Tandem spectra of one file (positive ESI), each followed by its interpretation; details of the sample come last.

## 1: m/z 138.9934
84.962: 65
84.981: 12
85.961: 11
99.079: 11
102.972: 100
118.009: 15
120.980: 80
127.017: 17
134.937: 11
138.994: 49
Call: Reads as calcium adduct ion (CaCH7O5+). Retention 6.4 min.

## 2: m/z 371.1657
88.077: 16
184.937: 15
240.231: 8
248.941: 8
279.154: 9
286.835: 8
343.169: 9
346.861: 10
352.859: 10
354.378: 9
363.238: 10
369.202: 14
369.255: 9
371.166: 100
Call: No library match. No confident formula. Losses from the precursor: CO to 343.169. Retention 6.1 min.

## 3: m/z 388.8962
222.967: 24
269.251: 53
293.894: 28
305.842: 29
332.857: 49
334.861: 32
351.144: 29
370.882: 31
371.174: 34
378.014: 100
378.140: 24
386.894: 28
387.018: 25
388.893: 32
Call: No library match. No confident formula. Retention 5.8 min.

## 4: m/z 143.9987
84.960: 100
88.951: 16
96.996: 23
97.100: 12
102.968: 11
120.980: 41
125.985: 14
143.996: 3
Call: Likely inorganic or metal-containing ion. Retention 6.4 min.

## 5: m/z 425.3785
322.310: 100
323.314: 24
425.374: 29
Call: Tentatively CCCCCCCCC=CCCCCCCCC(=O)NCCC[N+](C)(C)CC(=O)[O-] or a related isomer (C25H48N2O3, [M+H]+). Retention 6.0 min.
Peaks: m/z 322.310 C21H40NO+; m/z 425.374 C25H49N2O3+ precursor
Candidates for C25H48N2O3 [M+H]+, with the chance of each: 69% CCCCCCCCC=CCCCCCCCC(=O)NCCC[N+](C)(C)CC(=O)[O-]; 31% other

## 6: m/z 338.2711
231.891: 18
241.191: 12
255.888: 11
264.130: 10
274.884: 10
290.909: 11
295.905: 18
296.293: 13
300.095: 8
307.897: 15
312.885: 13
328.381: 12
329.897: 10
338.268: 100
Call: Ion formula probably C20H36NO3+. This scan alone may not settle the call. Retention 6.0 min.

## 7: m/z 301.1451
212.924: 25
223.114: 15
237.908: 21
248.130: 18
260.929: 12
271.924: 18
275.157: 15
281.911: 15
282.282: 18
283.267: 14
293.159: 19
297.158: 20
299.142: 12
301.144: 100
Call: Ion formula probably C16H22NaO4+. Another ion of the same compound would help confirm this. Much of the strong signal is not assigned to this ion. Retention 6.3 min.

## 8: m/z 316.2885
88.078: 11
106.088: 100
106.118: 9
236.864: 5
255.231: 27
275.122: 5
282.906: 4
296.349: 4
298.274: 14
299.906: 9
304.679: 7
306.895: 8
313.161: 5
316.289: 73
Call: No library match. Candidate ion formulas, none certain: C18H38NO3+, score 0.20. Retention 5.9 min.

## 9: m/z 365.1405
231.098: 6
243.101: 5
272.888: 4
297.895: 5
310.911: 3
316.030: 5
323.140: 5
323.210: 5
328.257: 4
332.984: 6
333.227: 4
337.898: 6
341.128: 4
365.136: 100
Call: Ion formula probably C20H22NaO5+. Another ion of the same compound would help confirm this. Retention 6.1 min.

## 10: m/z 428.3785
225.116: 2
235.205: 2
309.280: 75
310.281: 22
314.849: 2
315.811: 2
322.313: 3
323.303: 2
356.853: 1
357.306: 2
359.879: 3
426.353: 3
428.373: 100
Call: Ion formula C25H50NO4+; adduct and structure open. This scan alone may not settle the call. Retention 6.3 min.
Peaks: m/z 309.280 C20H37O2+; m/z 322.313 C21H40NO+; m/z 428.373 C25H50NO4+ precursor

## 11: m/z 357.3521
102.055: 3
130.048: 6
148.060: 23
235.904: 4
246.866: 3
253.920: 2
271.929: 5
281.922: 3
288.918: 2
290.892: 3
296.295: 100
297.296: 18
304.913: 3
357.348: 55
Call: Ion formula probably C21H45N2O2+. This scan alone may not settle the call. Retention 5.9 min.
Peaks: m/z 296.295 C19H38NO+; m/z 357.348 C21H45N2O2+ precursor
Candidates for C21H44N2O2 [M+H]+, with the chance of each: 23% 3-(hexadecanoylamino)-N,N-dimethylpropan-1-amine oxide, CCCCCCCCCCCCCCCC(=O)NCCC[N+](C)(C)[O-]; 77% other

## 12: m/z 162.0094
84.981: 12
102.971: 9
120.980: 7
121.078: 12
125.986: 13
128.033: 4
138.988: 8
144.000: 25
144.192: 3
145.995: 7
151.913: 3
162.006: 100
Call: Likely inorganic or metal-containing ion. This scan alone may not settle the call. Retention 6.4 min.

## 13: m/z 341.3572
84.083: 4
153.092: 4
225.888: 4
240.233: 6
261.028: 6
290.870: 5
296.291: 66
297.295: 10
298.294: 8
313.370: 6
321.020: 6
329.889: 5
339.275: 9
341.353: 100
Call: Ion formula probably C21H45N2O+. This scan alone may not settle the call. Retention 5.9 min.

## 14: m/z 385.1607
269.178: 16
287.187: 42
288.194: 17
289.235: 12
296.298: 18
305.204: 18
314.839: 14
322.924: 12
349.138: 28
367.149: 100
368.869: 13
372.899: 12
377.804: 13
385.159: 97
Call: Ion formula probably C20H26NaO6+. Retention 5.8 min.

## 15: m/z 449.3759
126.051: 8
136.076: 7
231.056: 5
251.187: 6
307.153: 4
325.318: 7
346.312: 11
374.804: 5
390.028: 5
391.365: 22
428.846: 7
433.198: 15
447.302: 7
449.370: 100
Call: Ion formula C25H50N2NaO3+; adduct and structure open. Another ion of the same compound would help confirm this. Retention 6.5 min.

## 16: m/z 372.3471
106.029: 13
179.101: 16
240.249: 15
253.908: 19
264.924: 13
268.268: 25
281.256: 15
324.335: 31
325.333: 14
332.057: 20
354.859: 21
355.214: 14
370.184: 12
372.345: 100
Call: Ion formula probably C22H46NO3+. This scan alone may not settle the call. Much of the strong signal is not assigned to this ion. Retention 6.1 min.

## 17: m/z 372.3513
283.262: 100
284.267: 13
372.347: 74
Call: Ion formula probably C22H46NO3+. This scan alone may not settle the call. Retention 6.2 min.
Peaks: m/z 283.262 C18H35O2+; m/z 372.347 C22H46NO3+ precursor
Candidates for C22H46NO3 [M]+, with the chance of each: 26% 2-hexadecanoyloxyethyl-(2-hydroxyethyl)-dimethylazanium, CCCCCCCCCCCCCCCC(=O)OCC[N+](C)(C)CCO; 74% other

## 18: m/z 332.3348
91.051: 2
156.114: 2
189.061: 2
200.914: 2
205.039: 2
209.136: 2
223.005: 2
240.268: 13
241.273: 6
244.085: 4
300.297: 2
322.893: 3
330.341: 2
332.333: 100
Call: Tentatively Benzyl-dimethyl-tetradecylammonium, CCCCCCCCCCCCCC[N+](C)(C)Cc1ccccc1 or a related isomer (C23H42N, [M]+). Retention 6.3 min.

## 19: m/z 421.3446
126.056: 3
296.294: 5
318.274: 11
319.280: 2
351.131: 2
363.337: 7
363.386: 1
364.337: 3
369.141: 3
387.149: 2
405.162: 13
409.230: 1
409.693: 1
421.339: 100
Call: Ion formula C23H46N2NaO3+; adduct and structure open. Another ion of the same compound would help confirm this. Retention 5.8 min.

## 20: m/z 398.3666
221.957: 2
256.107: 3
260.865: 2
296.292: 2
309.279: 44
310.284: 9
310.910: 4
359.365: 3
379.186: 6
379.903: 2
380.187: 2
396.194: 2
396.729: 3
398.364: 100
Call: Ion formula probably C24H48NO3+. This scan alone may not settle the call. Retention 6.4 min.
Peaks: m/z 296.292 C19H38NO+; m/z 309.279 C20H37O2+; m/z 398.364 C24H48NO3+ precursor

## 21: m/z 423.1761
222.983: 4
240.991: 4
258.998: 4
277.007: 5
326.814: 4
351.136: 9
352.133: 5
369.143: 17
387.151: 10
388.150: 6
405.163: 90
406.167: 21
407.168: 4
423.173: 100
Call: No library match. No confident formula. Losses from the precursor: H2O to 405.163, 3 H2O to 369.143. Retention 5.8 min.

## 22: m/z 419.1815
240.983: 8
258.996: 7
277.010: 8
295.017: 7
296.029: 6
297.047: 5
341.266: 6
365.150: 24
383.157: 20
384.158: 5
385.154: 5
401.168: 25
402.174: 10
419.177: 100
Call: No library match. Candidate ion formulas, none certain: C21H27N2O7+, score 0.57; C19H28N2NaO7+, score 0.13. The first would be C21H26N2O7 as [M+H]+. Under C21H27N2O7+: assigned ions: 401.168 C21H25N2O6+, 383.157 C21H23N2O5+, 365.150 C21H21N2O4+. Losses from the precursor: H2O to 401.168, 3 H2O to 365.150. Retention 6.2 min.

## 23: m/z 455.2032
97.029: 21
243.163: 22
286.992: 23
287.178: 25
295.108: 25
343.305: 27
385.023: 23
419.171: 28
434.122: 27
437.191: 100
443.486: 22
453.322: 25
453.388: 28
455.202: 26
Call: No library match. Candidate ion formulas, none certain: C21H31N2O9+, score 0.29. Losses from the precursor: H2O to 437.191. Retention 6.2 min.

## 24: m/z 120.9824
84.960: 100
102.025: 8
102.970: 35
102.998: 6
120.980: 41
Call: Likely inorganic or metal-containing ion. This scan alone may not settle the call. Retention 5.8 min.

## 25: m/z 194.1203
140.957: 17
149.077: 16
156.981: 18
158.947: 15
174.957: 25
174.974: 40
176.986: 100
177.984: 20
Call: Likely inorganic or metal-containing ion. This scan alone may not settle the call. Retention 5.8 min.

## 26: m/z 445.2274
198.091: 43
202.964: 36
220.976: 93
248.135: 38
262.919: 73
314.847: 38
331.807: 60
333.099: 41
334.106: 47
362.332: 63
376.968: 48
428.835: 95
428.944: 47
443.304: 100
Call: Ion formula probably C20H38NaO7S+. This scan alone may not settle the call. Much of the strong signal is not assigned to this ion. Retention 6.3 min.

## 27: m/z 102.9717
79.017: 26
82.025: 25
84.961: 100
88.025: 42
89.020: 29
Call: Likely inorganic or metal-containing ion. This scan alone may not settle the call. Retention 6.1 min.

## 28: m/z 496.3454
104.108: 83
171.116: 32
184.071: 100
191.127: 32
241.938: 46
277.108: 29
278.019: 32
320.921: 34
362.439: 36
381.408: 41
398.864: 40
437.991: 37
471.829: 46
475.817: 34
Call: Ion formula probably C24H51NO7P+. This scan alone may not settle the call. Much of the strong signal is not assigned to this ion. Retention 5.9 min.

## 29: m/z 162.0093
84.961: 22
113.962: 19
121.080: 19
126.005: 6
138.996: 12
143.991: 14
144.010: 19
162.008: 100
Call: Likely inorganic or metal-containing ion. This scan alone may not settle the call. Retention 5.8 min.

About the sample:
Sample origin: Homo sapiens
Instrument: maXis
Preparation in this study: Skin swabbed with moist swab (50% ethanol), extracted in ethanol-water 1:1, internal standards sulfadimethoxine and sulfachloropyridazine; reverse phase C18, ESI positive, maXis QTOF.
Sample metadata: method: C18 reverse phase, ESI positive, maXis; clinical group: healthy; material: facial skin swab; extract: ethanol-water 1:1
Data set: Shiseido skin samples
Repository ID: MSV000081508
